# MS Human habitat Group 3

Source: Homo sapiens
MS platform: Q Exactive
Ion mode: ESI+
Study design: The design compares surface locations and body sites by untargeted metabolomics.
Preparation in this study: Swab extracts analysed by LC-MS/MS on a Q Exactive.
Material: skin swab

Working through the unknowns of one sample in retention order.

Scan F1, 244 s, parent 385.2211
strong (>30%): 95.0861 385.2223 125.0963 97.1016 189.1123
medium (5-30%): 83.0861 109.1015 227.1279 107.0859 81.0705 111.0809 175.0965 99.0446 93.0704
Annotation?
Ion formula probably C20H33O7+. This ion alone may not settle the call.
Peak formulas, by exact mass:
81.0705: C6H9+
83.0861: C6H11+
93.0704: C7H9+
95.0861: C7H11+
97.1016: C7H13+
99.0446: C5H7O2+
107.0859: C8H11+
109.1015: C8H13+
111.0809: C7H11O+
125.0963: C8H13O+
175.0965: C8H15O4+
189.1123: C9H17O4+ loss of C11H16O3
227.1279: C12H19O4+ loss of C8H14O3
385.2223: C20H33O7+ (precursor)

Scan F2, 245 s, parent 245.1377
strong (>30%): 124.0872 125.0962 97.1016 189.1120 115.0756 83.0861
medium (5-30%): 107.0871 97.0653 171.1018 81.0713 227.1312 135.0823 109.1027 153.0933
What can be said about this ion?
Precursor loses C6H10O5 to 83.0861. Low-mass fragments fit 171.1018 C9H15O3+, 125.0962 C8H13O+, 124.0872 C6H10N3+, 115.0756 C6H11O2+, 97.1016 C7H13+, 97.0653 C6H9O+, 83.0861 C6H11+.

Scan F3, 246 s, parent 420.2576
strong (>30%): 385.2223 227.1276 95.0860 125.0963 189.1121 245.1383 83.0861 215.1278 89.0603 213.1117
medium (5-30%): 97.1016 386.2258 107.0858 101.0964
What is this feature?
Ion formula probably C20H38NO8+.
Peak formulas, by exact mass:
83.0861: C6H11+
89.0603: C4H9O2+
95.0860: C7H11+
97.1016: C7H13+
101.0964: C6H13O+
107.0858: C8H11+
125.0963: C8H13O+
189.1121: C9H17O4+
213.1117: C11H17O4+
215.1278: C11H19O4+
227.1276: C12H19O4+ loss of C8H19NO4
245.1383: C12H21O5+ loss of C8H17NO3
385.2223: C20H33O7+ loss of H2O + NH3

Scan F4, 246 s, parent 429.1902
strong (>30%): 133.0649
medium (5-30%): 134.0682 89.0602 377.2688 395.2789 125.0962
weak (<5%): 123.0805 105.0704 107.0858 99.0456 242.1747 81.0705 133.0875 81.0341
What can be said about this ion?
Ion formula probably C24H29O7+. A better scan would help confirm this.
Peak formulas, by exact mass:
105.0704: C8H9+
107.0858: C8H11+
123.0805: C8H11O+
125.0962: C8H13O+
133.0649: C9H9O+

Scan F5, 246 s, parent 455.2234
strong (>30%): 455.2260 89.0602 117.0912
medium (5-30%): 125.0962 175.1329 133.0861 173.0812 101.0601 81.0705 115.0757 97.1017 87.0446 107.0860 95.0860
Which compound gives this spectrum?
Ion formula probably C21H36NaO9+.
Peak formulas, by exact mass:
81.0705: C6H9+
87.0446: C4H7O2+
89.0602: C4H9O2+
95.0860: C7H11+
97.1017: C7H13+
101.0601: C5H9O2+
107.0860: C8H11+
115.0757: C6H11O2+
117.0912: C6H13O2+
125.0962: C8H13O+
173.0812: C8H13O4+
175.1329: C9H19O3+
455.2260: C21H36NaO9+ (precursor)

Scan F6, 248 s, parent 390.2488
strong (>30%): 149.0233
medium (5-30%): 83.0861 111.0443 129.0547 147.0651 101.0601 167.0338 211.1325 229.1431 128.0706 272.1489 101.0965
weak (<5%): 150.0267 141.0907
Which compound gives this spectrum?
Ion formula probably C19H36NO7+. This spectrum alone may not be enough to confirm it.
Peak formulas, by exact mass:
83.0861: C6H11+
101.0601: C5H9O2+
101.0965: C6H13O+
111.0443: C6H7O2+
128.0706: C6H10NO2+
129.0547: C6H9O3+
141.0907: C8H13O2+
147.0651: C6H11O4+
149.0233: C8H5O3+
167.0338: C8H7O4+
211.1325: C12H19O3+ loss of C7H17NO4
229.1431: C12H21O4+ loss of C7H15NO3
272.1489: C13H22NO5+ loss of C6H14O2

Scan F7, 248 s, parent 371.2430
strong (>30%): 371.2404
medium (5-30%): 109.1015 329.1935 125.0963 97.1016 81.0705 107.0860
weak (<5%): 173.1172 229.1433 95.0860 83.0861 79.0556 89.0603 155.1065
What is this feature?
Low-mass fragments fit 125.0963 C8H13O+, 109.1015 C8H13+, 107.0860 C8H11+, 97.1016 C7H13+, 95.0860 C7H11+, 89.0603 C4H9O2+, 83.0861 C6H11+, 81.0705 C6H9+.

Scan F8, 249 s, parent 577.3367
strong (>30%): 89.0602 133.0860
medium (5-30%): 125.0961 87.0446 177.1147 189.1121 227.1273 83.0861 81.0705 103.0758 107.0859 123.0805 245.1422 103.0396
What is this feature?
Ion formula probably C28H45N6O7+. This spectrum alone may not be enough to confirm it.
Peak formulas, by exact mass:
81.0705: C6H9+
83.0861: C6H11+
87.0446: C4H7O2+
103.0396: C4H7O3+
103.0758: C5H11O2+
107.0859: C8H11+
123.0805: C8H11O+
125.0961: C8H13O+
189.1121: C9H17O4+
227.1273: C12H19O4+
245.1422: C15H19NO2+•

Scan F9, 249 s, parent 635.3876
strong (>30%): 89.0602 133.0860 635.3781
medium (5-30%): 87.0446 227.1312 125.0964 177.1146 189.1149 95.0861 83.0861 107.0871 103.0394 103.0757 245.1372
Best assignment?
Low-mass fragments fit 125.0964 C8H13O+, 103.0757 C5H11O2+, 103.0394 C4H7O3+, 95.0861 C7H11+, 89.0602 C4H9O2+, 87.0446 C4H7O2+, 83.0861 C6H11+.

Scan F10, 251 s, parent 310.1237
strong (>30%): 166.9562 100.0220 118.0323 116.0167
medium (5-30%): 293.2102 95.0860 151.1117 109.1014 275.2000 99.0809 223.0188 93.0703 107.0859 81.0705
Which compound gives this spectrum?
Low-mass fragments fit 151.1117 C10H15O+, 109.1014 C8H13+, 107.0859 C8H11+, 99.0809 C6H11O+, 95.0860 C7H11+, 93.0703 C7H9+, 81.0705 C6H9+.

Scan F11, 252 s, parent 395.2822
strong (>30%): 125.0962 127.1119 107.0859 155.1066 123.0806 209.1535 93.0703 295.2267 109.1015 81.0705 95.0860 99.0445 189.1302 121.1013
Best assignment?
Tentative formulas, best first: C20H43O5S+, score 0.53. Top candidate: [M+H]+ of C20H42O5S. Under C20H43O5S+: main product ions: 295.2267 C18H31O3+, 209.1535 C13H21O2+, 189.1302 C10H21OS+, 155.1066 C9H15O2+, 127.1119 C8H15O+, 125.0962 C8H13O+, 123.0806 C8H11O+, 121.1013 C9H13+, 109.1015 C8H13+, 107.0859 C8H11+, 99.0445 C5H7O2+, 95.0860 C7H11+, 93.0703 C7H9+, 81.0705 C6H9+.

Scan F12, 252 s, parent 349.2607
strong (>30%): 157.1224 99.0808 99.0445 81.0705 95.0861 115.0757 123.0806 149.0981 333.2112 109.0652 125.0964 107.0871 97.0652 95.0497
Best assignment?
Low-mass fragments fit 157.1224 C9H17O2+, 125.0964 C8H13O+, 123.0806 C8H11O+, 115.0757 C6H11O2+, 109.0652 C7H9O+, 99.0808 C6H11O+, 99.0445 C5H7O2+, 97.0652 C6H9O+, 95.0861 C7H11+, 95.0497 C6H7O+, 81.0705 C6H9+.

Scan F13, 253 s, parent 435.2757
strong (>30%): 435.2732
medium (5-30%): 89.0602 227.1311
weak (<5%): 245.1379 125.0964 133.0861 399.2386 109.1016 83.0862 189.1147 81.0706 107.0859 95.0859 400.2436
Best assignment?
Low-mass fragments fit 125.0964 C8H13O+, 109.1016 C8H13+, 107.0859 C8H11+, 95.0859 C7H11+, 89.0602 C4H9O2+, 83.0862 C6H11+, 81.0706 C6H9+.

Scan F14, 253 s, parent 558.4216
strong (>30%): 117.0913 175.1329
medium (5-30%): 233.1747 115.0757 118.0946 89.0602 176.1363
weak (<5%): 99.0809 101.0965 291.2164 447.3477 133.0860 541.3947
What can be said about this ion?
[M+NH4]+ of C27H56O10; best candidate, uncertain: PPG (9), CC(O)COC(C)COC(C)COC(C)COC(C)COC(C)COC(C)COC(C)COC(C)CO. Likely class: Organooxygen compounds.
Possible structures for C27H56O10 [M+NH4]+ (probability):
PPG (9), CC(O)COC(C)COC(C)COC(C)COC(C)COC(C)COC(C)COC(C)COC(C)CO: 0.67
not listed: 0.33
Peak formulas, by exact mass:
89.0602: C4H9O2+
99.0809: C6H11O+
101.0965: C6H13O+
115.0757: C6H11O2+
117.0913: C6H13O2+
175.1329: C9H19O3+
233.1747: C12H25O4+

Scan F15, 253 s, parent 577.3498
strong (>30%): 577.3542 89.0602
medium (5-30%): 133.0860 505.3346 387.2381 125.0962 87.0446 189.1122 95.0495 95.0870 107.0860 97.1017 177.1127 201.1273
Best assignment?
Low-mass fragments fit 125.0962 C8H13O+, 107.0860 C8H11+, 97.1017 C7H13+, 95.0495 C6H7O+, 89.0602 C4H9O2+, 87.0446 C4H7O2+.

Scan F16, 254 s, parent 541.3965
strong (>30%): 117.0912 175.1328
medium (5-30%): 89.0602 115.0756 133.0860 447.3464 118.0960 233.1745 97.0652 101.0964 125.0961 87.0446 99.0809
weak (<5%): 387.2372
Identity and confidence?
Tentatively PPG (9), CC(O)COC(C)COC(C)COC(C)COC(C)COC(C)COC(C)COC(C)COC(C)CO or a related isomer (C27H56O10, [M+H]+).
Possible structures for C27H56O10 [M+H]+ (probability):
PPG (9), CC(O)COC(C)COC(C)COC(C)COC(C)COC(C)COC(C)COC(C)COC(C)CO: 0.33
not listed: 0.67
Peak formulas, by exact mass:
87.0446: C4H7O2+
89.0602: C4H9O2+
97.0652: C6H9O+
99.0809: C6H11O+
101.0964: C6H13O+
115.0756: C6H11O2+
117.0912: C6H13O2+
125.0961: C8H13O+
175.1328: C9H19O3+
233.1745: C12H25O4+

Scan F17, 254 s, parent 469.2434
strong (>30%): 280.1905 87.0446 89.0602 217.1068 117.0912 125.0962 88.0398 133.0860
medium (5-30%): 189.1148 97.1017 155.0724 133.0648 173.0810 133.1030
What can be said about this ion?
Low-mass fragments fit 125.0962 C8H13O+, 117.0912 C6H13O2+, 97.1017 C7H13+, 89.0602 C4H9O2+, 88.0398 C3H6NO2+, 87.0446 C4H7O2+.

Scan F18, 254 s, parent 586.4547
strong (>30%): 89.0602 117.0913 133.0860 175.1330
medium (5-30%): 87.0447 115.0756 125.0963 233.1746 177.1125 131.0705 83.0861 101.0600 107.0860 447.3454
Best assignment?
Likely formula C29H60O10 ([M+NH4]+, ion C29H64NO10+). A better scan would help confirm this.
Peak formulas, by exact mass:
83.0861: C6H11+
87.0447: C4H7O2+
89.0602: C4H9O2+
101.0600: C5H9O2+
107.0860: C8H11+
115.0756: C6H11O2+
117.0913: C6H13O2+
125.0963: C8H13O+
131.0705: C6H11O3+
175.1330: C9H19O3+
177.1125: C8H17O4+
233.1746: C12H25O4+

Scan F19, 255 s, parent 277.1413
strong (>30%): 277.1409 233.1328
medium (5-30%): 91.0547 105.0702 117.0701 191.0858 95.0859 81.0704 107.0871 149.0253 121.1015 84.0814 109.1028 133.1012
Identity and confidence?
Low-mass fragments fit 121.1015 C9H13+, 105.0702 C8H9+, 95.0859 C7H11+, 91.0547 C7H7+, 84.0814 C5H10N+, 81.0704 C6H9+.

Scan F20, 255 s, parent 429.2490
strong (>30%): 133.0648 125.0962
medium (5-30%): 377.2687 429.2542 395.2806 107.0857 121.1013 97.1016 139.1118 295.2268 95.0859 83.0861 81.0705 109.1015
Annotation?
Composition C22H37O8+; not identified further. A better scan would help confirm this.
Peak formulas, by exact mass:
81.0705: C6H9+
83.0861: C6H11+
95.0859: C7H11+
97.1016: C7H13+
107.0857: C8H11+
109.1015: C8H13+
121.1013: C9H13+
125.0962: C8H13O+
133.0648: C9H9O+
139.1118: C9H15O+
295.2268: C18H31O3+ loss of C4H6O5
429.2542: C22H37O8+ (precursor)

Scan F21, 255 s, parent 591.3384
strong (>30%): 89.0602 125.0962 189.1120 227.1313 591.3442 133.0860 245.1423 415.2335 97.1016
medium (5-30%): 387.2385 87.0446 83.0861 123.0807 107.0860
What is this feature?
Low-mass fragments fit 125.0962 C8H13O+, 123.0807 C8H11O+, 107.0860 C8H11+, 97.1016 C7H13+, 89.0602 C4H9O2+, 87.0446 C4H7O2+, 83.0861 C6H11+. Tentative formulas, best first: C30H47N4O8+, score 0.12.

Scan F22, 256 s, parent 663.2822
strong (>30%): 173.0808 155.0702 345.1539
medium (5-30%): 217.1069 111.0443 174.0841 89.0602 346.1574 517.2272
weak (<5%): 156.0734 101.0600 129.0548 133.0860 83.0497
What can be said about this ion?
Ion formula probably C30H47O16+. This ion alone may not settle the call.
Peak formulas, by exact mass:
89.0602: C4H9O2+
101.0600: C5H9O2+
111.0443: C6H7O2+
155.0702: C8H11O3+
173.0808: C8H13O4+
217.1069: C10H17O5+
345.1539: C16H25O8+
517.2272: C24H37O12+ loss of C6H10O4

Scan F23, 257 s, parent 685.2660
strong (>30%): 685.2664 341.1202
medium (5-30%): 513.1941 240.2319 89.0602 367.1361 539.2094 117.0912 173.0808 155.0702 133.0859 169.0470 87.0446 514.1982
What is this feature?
Likely formula C30H46O16 ([M+Na]+, ion C30H46NaO16+). Likely class: Carboxylic acids and derivatives. This ion alone may not settle the call.
Peak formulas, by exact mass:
87.0446: C4H7O2+
89.0602: C4H9O2+
117.0912: C6H13O2+
155.0702: C8H11O3+
169.0470: C6H10NaO4+
173.0808: C8H13O4+
341.1202: C14H22NaO8+
367.1361: C16H24NaO8+
513.1941: C22H34NaO12+ loss of C8H12O4
539.2094: C24H36NaO12+ loss of C6H10O4
685.2664: C30H46NaO16+ (precursor)

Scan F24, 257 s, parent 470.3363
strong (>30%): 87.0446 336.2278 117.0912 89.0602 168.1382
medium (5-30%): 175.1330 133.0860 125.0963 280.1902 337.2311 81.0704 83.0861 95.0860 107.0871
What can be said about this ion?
Low-mass fragments fit 125.0963 C8H13O+, 117.0912 C6H13O2+, 95.0860 C7H11+, 89.0602 C4H9O2+, 87.0446 C4H7O2+, 83.0861 C6H11+, 81.0704 C6H9+.

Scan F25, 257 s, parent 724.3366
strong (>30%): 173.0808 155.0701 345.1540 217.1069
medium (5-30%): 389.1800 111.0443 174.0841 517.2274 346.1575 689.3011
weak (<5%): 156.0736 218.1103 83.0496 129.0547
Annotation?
Likely formula C32H50O17 ([M+NH4]+, ion C32H54NO17+). Likely class: Carboxylic acids and derivatives.
Peak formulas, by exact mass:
111.0443: C6H7O2+
155.0701: C8H11O3+
173.0808: C8H13O4+
217.1069: C10H17O5+
345.1540: C16H25O8+
389.1800: C18H29O9+
517.2274: C24H37O12+
689.3011: C32H49O16+ loss of H2O + NH3

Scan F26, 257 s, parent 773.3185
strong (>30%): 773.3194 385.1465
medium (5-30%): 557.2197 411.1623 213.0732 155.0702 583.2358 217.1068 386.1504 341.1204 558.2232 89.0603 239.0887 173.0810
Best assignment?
Ion formula probably C34H54NaO18+.
Possible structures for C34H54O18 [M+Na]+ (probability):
O=C(CCCCC(=O)OCCOC(=O)CCCCC(=O)OCCOC(=O)CCCCC(=O)OCCOC(=O)CCCCC(=O)OCCO)OCCO (in silico): 0.10
not listed: 0.90
Peak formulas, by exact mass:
89.0603: C4H9O2+
155.0702: C8H11O3+
173.0810: C8H13O4+
213.0732: C8H14NaO5+
217.1068: C10H17O5+
239.0887: C10H16NaO5+
341.1204: C14H22NaO8+
385.1465: C16H26NaO9+
411.1623: C18H28NaO9+
557.2197: C24H38NaO13+
583.2358: C26H40NaO13+ loss of C8H14O5
773.3194: C34H54NaO18+ (precursor)

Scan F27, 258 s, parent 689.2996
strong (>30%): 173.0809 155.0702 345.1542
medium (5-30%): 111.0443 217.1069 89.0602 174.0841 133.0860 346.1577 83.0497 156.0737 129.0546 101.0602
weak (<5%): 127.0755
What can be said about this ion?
Ion formula probably C32H49O16+.
Possible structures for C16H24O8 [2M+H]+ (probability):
1,4,11,14-tetraoxacycloicosane-5,10,15,20-tetrone, O=C1CCCCC(=O)OCCOC(=O)CCCCC(=O)OCCO1: 0.30
not listed: 0.70
Peak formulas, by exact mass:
83.0497: C5H7O+
89.0602: C4H9O2+
101.0602: C5H9O2+
111.0443: C6H7O2+
127.0755: C7H11O2+
129.0546: C6H9O3+
155.0702: C8H11O3+
173.0809: C8H13O4+
217.1069: C10H17O5+
345.1542: C16H25O8+

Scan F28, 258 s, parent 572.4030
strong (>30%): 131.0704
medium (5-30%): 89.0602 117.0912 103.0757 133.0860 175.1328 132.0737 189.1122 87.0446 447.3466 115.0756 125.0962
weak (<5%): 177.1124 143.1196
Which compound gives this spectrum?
Low-mass fragments fit 131.0704 C6H11O3+, 125.0962 C8H13O+, 117.0912 C6H13O2+, 115.0756 C6H11O2+, 103.0757 C5H11O2+, 89.0602 C4H9O2+, 87.0446 C4H7O2+.

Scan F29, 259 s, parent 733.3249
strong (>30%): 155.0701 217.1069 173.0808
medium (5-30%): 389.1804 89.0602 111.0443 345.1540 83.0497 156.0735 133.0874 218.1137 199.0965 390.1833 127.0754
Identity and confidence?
Low-mass fragments fit 127.0754 C7H11O2+, 111.0443 C6H7O2+, 89.0602 C4H9O2+, 83.0497 C5H7O+.
